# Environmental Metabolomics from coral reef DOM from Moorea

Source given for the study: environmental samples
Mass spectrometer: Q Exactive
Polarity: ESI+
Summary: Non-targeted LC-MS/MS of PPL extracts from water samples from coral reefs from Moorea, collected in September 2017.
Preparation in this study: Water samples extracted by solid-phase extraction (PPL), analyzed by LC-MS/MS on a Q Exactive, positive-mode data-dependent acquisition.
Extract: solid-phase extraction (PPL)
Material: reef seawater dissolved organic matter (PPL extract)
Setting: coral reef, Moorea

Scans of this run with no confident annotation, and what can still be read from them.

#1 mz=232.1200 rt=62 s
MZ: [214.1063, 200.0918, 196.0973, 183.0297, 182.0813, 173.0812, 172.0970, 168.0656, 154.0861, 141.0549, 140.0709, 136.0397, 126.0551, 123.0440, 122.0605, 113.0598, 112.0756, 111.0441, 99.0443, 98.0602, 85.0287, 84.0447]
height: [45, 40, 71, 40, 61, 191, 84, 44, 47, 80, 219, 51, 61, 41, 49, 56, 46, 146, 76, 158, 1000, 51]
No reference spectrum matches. Formula: undetermined. Low-mass fragments fit 141.0549 C7H9O3+, 140.0709 C7H10NO2+, 126.0551 C6H8NO2+, 113.0598 C6H9O2+, 111.0441 C6H7O2+, 99.0443 C5H7O2+, 98.0602 C5H8NO+, 85.0287 C4H5O2+, 84.0447 C4H6NO+.

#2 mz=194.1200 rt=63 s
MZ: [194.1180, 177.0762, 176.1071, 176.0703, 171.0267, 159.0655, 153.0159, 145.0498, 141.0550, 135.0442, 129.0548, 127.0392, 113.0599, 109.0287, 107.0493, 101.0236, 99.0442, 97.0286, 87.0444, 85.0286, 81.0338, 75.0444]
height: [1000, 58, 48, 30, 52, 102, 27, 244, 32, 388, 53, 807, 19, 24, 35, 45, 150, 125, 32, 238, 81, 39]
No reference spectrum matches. Formula: undetermined.

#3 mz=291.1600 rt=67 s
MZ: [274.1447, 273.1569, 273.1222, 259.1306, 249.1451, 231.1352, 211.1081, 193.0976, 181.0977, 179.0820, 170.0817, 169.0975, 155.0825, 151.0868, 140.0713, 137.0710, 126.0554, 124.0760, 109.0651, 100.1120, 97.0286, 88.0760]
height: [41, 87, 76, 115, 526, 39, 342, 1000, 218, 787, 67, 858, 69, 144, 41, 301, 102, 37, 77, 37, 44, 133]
Best ion formula, uncertain: C17H23O4+. This spectrum alone may not be enough to confirm it. Some main peaks are unassigned, so the spectrum may be mixed.

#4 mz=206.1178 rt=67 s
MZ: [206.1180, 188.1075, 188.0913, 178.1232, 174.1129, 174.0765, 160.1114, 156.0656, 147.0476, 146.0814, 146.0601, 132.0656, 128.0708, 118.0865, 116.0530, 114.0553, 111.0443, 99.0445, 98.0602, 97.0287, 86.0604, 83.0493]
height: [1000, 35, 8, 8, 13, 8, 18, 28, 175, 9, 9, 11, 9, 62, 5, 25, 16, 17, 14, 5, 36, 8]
Composition C12H16NO2+; not identified further.

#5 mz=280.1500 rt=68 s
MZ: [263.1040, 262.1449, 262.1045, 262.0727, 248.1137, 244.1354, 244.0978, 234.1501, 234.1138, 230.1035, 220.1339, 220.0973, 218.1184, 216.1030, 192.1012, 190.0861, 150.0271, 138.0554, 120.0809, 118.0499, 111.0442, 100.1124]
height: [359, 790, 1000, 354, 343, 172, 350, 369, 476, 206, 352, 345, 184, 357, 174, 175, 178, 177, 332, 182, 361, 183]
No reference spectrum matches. Formula: undetermined. Low-mass fragments fit 118.0499 C4H8NO3+, 100.1124 C6H14N+.

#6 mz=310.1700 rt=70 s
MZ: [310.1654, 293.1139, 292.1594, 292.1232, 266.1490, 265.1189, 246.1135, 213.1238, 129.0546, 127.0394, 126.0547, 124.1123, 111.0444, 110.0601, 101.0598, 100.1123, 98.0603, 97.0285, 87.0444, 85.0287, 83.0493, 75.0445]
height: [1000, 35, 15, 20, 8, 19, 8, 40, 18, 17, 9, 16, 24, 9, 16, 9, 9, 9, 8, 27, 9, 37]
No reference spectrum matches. Formula: undetermined. Losses from the precursor: H2O to 292.1594. Low-mass fragments fit 124.1123 C8H14N+, 110.0601 C6H8NO+, 101.0598 C5H9O2+, 100.1123 C6H14N+, 98.0603 C5H8NO+, 97.0285 C5H5O2+, 87.0444 C4H7O2+, 85.0287 C4H5O2+, 83.0493 C5H7O+, 75.0445 C3H7O2+.

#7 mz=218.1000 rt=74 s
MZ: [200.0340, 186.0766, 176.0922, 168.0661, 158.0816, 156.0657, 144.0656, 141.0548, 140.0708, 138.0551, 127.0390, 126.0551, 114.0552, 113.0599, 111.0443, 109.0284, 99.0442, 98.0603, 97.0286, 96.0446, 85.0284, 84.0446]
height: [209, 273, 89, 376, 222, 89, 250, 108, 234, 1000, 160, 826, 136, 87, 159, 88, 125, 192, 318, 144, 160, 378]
ann: [null, "C8H12NO4+ (loss of CH4O)", "C7H14NO4+ (loss of C2H2O)", "C8H10NO3+ (loss of CH6O2)", "C7H12NO3+ (loss of C2H4O2)", "C7H10NO3+ (loss of C2H6O2)", "C6H10NO3+ (loss of C3H6O2)", "C7H9O3+ (loss of C2H7NO2)", "C7H10NO2+ (loss of C2H6O3)", "C7H8NO2+ (loss of C2H8O3)", "C6H7O3+ (loss of C3H9NO2)", "C6H8NO2+ (loss of C3H8O3)", "C5H8NO2+", "C6H9O2+", "C6H7O2+", "C6H5O2+", "C5H7O2+", "C5H8NO+", "C5H5O2+", "C5H6NO+", "C4H5O2+", "C4H6NO+"]
C9H16NO5+; most likely C9H15NO5 as [M+H]+. No structure assigned.

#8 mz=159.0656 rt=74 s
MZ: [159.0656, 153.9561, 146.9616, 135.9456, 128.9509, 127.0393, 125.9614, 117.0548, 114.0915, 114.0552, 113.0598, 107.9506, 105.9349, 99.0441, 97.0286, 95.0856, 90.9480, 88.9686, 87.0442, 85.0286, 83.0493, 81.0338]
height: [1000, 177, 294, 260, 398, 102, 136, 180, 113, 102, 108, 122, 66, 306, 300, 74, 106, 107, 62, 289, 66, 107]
Composition C7H11O4+; not identified further. Possibly formed in the source.

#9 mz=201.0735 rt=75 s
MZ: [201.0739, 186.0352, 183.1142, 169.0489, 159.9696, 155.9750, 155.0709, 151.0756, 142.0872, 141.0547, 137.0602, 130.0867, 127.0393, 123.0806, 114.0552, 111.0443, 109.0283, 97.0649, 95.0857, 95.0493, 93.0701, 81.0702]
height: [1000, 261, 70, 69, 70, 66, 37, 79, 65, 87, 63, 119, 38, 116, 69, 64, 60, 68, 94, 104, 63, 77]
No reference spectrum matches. Formula: undetermined. Low-mass fragments fit 127.0393 C6H7O3+.

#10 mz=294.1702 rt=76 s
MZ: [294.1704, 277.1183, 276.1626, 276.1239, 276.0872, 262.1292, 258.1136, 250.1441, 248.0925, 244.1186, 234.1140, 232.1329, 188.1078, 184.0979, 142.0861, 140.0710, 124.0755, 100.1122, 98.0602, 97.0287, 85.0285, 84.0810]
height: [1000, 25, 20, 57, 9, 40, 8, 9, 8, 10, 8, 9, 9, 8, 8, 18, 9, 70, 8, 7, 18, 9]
ann: ["C16H24NO4+ (precursor)", null, null, null, null, null, null, "C14H20NO3+ (loss of C2H4O)", null, null, "C13H16NO3+ (loss of C3H8O)", "C14H18NO2+ (loss of C2H6O2)", "C12H14NO+", "C9H14NO3+", "C7H12NO2+", "C7H10NO2+", "C7H10NO+", "C6H14N+", "C5H8NO+", "C5H5O2+", "C4H5O2+", "C5H10N+"]
Best ion formula, uncertain: C16H24NO4+.

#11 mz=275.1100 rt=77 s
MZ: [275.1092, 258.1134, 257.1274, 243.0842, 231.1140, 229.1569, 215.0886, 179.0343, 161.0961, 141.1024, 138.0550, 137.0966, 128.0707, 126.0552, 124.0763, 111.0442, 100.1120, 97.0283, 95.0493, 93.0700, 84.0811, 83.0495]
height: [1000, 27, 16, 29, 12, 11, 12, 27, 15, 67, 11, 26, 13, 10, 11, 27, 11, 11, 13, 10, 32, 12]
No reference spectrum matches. Formula: undetermined. Losses from the precursor: CH4O to 243.0842, C2H4O2 to 215.0886. Low-mass fragments fit 141.1024 C7H13N2O+, 137.0966 C9H13O+, 128.0707 C6H10NO2+, 126.0552 C6H8NO2+, 111.0442 C6H7O2+, 100.1120 C6H14N+, 95.0493 C6H7O+, 93.0700 C7H9+, 84.0811 C5H10N+, 83.0495 C5H7O+. Often a marker: 84.0811 (lysine or pipecolate immonium); isomers are possible.

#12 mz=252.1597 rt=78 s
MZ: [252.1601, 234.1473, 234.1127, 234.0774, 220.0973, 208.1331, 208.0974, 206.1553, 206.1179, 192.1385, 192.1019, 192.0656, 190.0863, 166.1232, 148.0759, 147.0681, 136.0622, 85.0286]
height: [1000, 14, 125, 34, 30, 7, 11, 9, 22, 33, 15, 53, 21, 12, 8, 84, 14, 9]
Best ion formula, uncertain: C14H22NO3+.

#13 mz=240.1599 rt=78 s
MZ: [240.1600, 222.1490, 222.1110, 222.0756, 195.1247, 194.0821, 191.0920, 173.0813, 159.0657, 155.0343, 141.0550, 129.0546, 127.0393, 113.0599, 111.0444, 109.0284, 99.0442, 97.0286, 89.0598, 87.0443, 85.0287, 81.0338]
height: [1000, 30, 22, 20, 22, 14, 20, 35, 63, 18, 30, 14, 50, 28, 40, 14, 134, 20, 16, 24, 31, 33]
ann: ["C13H22NO3+ (precursor)", "C13H20NO2+ (loss of H2O)", null, null, null, null, null, null, null, null, "C7H9O3+ (loss of C6H13N)", "C6H9O3+", "C6H7O3+", "C6H9O2+", "C6H7O2+", "C6H5O2+", "C5H7O2+", "C5H5O2+", null, "C4H7O2+", "C4H5O2+", "C5H5O+"]
C13H22NO3+; most likely C13H21NO3 as [M+H]+. No structure assigned.

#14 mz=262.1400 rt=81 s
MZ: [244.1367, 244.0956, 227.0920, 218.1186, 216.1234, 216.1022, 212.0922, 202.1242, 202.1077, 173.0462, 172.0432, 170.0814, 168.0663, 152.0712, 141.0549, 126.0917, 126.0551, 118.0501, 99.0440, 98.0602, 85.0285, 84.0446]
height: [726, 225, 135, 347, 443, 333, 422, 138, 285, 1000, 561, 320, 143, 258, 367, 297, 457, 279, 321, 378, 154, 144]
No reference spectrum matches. Formula: undetermined. Low-mass fragments fit 170.0814 C8H12NO3+, 152.0712 C8H10NO2+, 141.0549 C7H9O3+, 126.0917 C7H12NO+, 126.0551 C6H8NO2+, 118.0501 C4H8NO3+, 98.0602 C5H8NO+, 85.0285 C4H5O2+, 84.0446 C4H6NO+.

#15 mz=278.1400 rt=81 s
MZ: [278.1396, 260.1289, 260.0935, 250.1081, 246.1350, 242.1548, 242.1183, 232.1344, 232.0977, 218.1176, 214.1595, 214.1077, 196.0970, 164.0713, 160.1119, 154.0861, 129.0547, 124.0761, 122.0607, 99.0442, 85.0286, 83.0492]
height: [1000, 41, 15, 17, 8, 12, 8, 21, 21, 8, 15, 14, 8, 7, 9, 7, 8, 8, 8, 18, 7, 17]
ann: ["C15H20NO4+ (precursor)", "C15H18NO3+ (loss of H2O)", null, "C13H16NO4+ (loss of C2H4)", null, null, "C15H16NO2+ (loss of 2 H2O)", "C14H18NO2+ (loss of CH2O2)", "C13H14NO3+ (loss of C2H6O)", "C13H16NO2+ (loss of C2H4O2)", null, "C10H16NO4+ (loss of C5H4)", "C10H14NO3+ (loss of C5H6O)", "C9H10NO2+", "C11H14N+", "C8H12NO2+", "C6H9O3+", "C7H10NO+", "C7H8NO+", "C5H7O2+", "C4H5O2+", "C5H7O+"]
Best ion formula, uncertain: C15H20NO4+.

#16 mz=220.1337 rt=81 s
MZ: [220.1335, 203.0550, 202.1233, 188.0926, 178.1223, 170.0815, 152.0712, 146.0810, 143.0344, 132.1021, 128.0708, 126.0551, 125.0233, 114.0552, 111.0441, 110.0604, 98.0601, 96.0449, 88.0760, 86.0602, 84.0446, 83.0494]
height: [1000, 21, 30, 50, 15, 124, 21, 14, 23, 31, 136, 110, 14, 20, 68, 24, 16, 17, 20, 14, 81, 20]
ann: ["C13H18NO2+ (precursor)", null, "C13H16NO+ (loss of H2O)", null, "C11H16NO+ (loss of C2H2O)", null, "C8H10NO2+ (loss of C5H8)", null, null, "C6H14NO2+ (loss of C7H4)", "C6H10NO2+ (loss of C7H8)", "C6H8NO2+ (loss of C7H10)", null, "C5H8NO2+", "C6H7O2+", "C6H8NO+", "C5H8NO+", "C5H6NO+", "C4H10NO+", "C4H8NO+", "C4H6NO+", "C5H7O+"]
C13H18NO2+; most likely C13H17NO2 as [M+H]+. No structure assigned.

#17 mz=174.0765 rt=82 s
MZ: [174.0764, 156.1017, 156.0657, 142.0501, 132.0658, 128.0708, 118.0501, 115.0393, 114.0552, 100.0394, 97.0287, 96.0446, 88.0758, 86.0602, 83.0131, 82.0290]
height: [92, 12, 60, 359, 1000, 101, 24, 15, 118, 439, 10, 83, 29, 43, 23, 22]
ann: ["C7H12NO4+ (precursor)", null, "C7H10NO3+ (loss of H2O)", "C6H8NO3+ (loss of CH4O)", "C5H10NO3+ (loss of C2H2O)", "C6H10NO2+ (loss of CH2O2)", null, null, "C5H8NO2+ (loss of C2H4O2)", "C4H6NO2+ (loss of C3H6O2)", null, "C5H6NO+ (loss of C2H6O3)", null, "C4H8NO+ (loss of C3H4O3)", null, null]
C7H12NO4+; most likely C7H11NO4 as [M+H]+. No structure assigned.

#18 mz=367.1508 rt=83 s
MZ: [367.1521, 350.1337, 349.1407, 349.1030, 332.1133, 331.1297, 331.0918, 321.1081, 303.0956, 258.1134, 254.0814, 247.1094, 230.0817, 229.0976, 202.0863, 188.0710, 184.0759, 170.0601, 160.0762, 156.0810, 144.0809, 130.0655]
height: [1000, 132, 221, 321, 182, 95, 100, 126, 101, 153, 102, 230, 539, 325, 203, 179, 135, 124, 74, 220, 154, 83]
ann: ["C17H23N2O7+ (precursor)", null, "C17H21N2O6+ (loss of H2O)", null, "C17H18NO6+ (loss of H2O + NH3)", "C17H19N2O5+ (loss of 2 H2O)", null, "C15H17N2O6+ (loss of C2H6O)", null, "C15H16NO3+", "C15H12NO3+", null, "C13H12NO3+", "C13H13N2O2+", "C12H12NO2+", "C11H10NO2+", "C12H10NO+", "C11H8NO+", "C10H10NO+", "C11H10N+", "C10H10N+", "C9H8N+"]
[M+H]+ of C17H22N2O7; probably Tryptophan 2-C-mannoside, NC(Cc1c(C2OC(CO)C(O)C(O)C2O)[nH]c2ccccc12)C(=O)O or a near isomer.
Possible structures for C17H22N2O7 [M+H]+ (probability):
  Tryptophan 2-C-mannoside, NC(Cc1c(C2OC(CO)C(O)C(O)C2O)[nH]c2ccccc12)C(=O)O: 0.22
  O=C(O)C1Cc2c([nH]c3ccccc23)C(C(O)C(O)C(O)C(O)CO)N1: 0.04
  none of these: 0.74

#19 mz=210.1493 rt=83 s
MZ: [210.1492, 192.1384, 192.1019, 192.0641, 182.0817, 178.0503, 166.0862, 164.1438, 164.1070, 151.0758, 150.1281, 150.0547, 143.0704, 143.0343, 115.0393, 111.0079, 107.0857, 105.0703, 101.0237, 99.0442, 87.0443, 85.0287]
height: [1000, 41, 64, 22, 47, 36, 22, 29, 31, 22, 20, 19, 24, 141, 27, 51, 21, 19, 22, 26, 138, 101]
ann: ["C12H20NO2+ (precursor)", "C12H18NO+ (loss of H2O)", null, null, null, null, "C9H12NO2+ (loss of C3H8)", "C11H18N+ (loss of CH2O2)", "C10H14NO+ (loss of C2H6O)", "C9H11O2+ (loss of C3H9N)", "C10H16N+ (loss of C2H4O2)", null, null, null, null, null, "C8H11+", "C8H9+", null, "C5H7O2+", "C4H7O2+", "C4H5O2+"]
Composition C12H20NO2+; not identified further.

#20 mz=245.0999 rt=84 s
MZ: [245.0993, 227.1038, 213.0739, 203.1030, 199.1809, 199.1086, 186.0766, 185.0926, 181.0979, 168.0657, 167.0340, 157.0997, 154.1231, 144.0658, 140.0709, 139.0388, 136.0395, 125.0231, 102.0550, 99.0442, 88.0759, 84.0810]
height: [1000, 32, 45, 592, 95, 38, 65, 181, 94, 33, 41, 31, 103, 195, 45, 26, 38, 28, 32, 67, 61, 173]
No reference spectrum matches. Formula: undetermined. Low-mass fragments fit 140.0709 C7H10NO2+, 102.0550 C4H8NO2+, 88.0759 C4H10NO+, 84.0810 C5H10N+. Often a marker: 84.0810 (lysine or pipecolate immonium); isomers are possible.

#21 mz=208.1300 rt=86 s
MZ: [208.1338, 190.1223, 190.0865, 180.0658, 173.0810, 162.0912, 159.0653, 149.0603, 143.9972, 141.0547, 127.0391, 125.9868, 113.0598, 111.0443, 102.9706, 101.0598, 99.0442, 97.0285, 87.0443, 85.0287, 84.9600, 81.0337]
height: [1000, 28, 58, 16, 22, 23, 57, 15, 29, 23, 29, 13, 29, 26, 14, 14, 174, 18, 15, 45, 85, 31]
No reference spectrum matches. Formula: undetermined. Low-mass fragments fit 113.0598 C6H9O2+, 101.0598 C5H9O2+, 99.0442 C5H7O2+, 87.0443 C4H7O2+, 85.0287 C4H5O2+.

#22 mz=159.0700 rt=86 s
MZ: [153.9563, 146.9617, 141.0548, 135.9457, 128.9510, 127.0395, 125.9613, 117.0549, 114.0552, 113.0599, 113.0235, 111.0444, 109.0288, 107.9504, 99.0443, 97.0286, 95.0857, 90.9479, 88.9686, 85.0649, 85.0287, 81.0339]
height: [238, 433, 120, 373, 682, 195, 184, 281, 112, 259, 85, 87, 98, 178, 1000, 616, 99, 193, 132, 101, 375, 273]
Likely inorganic or metal-containing ion. A better scan would help confirm this.
